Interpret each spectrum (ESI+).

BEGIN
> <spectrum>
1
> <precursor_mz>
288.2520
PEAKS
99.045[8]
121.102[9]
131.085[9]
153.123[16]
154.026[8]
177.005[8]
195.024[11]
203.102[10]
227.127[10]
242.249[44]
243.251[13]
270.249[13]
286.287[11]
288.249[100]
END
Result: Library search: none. No confident formula. Observed at 286 s.

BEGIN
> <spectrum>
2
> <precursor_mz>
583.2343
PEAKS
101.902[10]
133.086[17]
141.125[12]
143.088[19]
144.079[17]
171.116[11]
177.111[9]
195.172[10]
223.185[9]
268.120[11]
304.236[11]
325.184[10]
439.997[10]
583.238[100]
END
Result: Ion formula probably C26H40NaO13+. A better scan would help confirm this. Observed at 274 s.

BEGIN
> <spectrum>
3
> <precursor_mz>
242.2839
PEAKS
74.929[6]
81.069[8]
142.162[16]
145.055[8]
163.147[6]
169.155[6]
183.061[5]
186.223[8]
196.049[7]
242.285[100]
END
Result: Ion formula probably C16H36N+. Observed at 284 s.

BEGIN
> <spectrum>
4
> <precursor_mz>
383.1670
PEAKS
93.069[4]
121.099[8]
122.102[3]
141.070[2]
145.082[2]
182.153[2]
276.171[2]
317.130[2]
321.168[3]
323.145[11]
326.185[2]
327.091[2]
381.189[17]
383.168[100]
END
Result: Ion formula probably C17H28NaO8+. A better scan would help confirm this. Observed at 278 s.

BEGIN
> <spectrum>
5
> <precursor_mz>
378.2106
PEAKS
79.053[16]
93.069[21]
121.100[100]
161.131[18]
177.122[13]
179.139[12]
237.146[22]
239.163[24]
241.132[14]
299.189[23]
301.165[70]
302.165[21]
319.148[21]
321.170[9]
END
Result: Ion formula C17H32NO8+; adduct and structure open. A better scan would help confirm this. Observed at 280 s.
Peak formulas, by exact mass: m/z 301.165 C15H25O6+ loss of C2H7NO2; m/z 241.132 C12H19NO4+•; m/z 239.163 C14H23O3+; m/z 121.100 C9H13+; m/z 93.069 C7H9+

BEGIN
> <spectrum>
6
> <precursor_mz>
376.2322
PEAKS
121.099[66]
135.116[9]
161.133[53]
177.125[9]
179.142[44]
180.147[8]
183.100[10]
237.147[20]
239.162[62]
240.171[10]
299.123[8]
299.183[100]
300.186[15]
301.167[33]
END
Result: Ion formula C18H34NO7+; adduct and structure open. A better scan would help confirm this. Observed at 282 s.

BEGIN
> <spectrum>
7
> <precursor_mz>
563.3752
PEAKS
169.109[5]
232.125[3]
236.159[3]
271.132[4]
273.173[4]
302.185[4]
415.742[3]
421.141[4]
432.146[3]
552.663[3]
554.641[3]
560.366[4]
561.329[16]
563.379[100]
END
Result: Ion formula probably C27H56NaO10+. Another ion of the same compound would help confirm this. Observed at 283 s.

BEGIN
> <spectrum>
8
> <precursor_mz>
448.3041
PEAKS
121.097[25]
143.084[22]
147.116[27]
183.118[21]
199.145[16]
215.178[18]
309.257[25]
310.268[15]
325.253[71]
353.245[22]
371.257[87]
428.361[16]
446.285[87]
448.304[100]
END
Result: Ion formula probably C26H42NO5+. Observed at 274 s.
Possible structures for C26H38O5 [M+NH4]+ (probability): Edogestrone, CC(=O)OC1(C(C)=O)CCC2C3CC(C)=C4CC5(CCC4(C)C3CCC21C)OCCO5, p=7%; CC(=O)OC1CCC2(C)C(C1)CC(OC(C)=O)C1C3CC=C(C(C)C=O)C3(C)CCC12, p=4%; not listed, p=89%
Peak formulas, by exact mass: m/z 448.304 C26H42NO5+ precursor; m/z 371.257 C24H35O3+ loss of C2H7NO2; m/z 353.245 C24H33O2+ loss of C2H9NO3; m/z 325.253 C23H33O+; m/z 309.257 C23H33+; m/z 215.178 C16H23+; m/z 183.118 C14H15+; m/z 147.116 C11H15+; m/z 143.084 C11H11+

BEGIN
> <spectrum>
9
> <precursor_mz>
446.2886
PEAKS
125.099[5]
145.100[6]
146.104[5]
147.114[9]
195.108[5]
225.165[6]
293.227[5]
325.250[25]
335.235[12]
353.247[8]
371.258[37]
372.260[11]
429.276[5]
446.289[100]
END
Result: Ion formula probably C26H40NO5+. Observed at 275 s.
Peak formulas, by exact mass: m/z 446.289 C26H40NO5+ precursor; m/z 371.258 C24H35O3+ loss of C2H5NO2; m/z 353.247 C24H33O2+ loss of C2H7NO3; m/z 335.235 C24H31O+; m/z 325.250 C23H33O+; m/z 293.227 C22H29+; m/z 145.100 C11H13+

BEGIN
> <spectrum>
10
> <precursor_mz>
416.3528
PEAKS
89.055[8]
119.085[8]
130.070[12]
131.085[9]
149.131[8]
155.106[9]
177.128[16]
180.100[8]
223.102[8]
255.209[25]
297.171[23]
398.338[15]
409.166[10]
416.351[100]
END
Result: Ion formula C27H46NO2+; adduct and structure open. Observed at 277 s.

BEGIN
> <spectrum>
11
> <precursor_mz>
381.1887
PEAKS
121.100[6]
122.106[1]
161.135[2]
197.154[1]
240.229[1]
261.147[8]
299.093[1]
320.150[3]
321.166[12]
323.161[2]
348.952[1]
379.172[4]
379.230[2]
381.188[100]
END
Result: Ion formula probably C18H30NaO7+. Observed at 283 s.
Peak formulas, by exact mass: m/z 381.188 C18H30NaO7+ precursor; m/z 321.166 C16H26NaO5+ loss of C2H4O2; m/z 197.154 C12H21O2+; m/z 121.100 C9H13+

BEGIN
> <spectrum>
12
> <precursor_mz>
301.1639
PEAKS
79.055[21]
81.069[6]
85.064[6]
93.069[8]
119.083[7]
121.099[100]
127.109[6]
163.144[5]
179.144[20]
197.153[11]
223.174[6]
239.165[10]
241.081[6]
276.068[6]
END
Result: Ion formula probably C15H25O6+. Much of the strong signal is not assigned to this ion. Observed at 281 s.

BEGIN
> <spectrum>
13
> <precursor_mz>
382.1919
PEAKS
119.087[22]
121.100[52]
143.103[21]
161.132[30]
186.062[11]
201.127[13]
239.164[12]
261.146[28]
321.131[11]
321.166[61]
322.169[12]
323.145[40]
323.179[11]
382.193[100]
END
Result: Ion formula probably C18H30NaO7+. What was isolated is the M+1 isotope of that ion. Observed at 283 s.

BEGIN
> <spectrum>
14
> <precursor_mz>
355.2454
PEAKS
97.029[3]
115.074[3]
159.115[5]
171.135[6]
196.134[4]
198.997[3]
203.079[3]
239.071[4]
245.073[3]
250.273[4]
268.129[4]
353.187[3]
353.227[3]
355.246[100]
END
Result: Ion formula probably C18H36NaO5+. Another ion of the same compound would help confirm this. Observed at 287 s.

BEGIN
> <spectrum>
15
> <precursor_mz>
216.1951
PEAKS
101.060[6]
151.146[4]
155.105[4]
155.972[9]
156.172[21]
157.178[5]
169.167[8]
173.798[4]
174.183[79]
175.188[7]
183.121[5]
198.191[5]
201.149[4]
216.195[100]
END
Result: Ion formula C12H26NO2+; adduct and structure open. A better scan would help confirm this. Observed at 271 s.

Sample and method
Organism: Homo sapiens
Acquired on: maXis impact HD
Study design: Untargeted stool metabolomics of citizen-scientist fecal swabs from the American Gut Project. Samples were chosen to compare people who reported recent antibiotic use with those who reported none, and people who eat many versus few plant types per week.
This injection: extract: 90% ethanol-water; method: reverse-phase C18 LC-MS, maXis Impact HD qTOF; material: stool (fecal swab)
Project: American Gut Phase 1 - Metabolomics
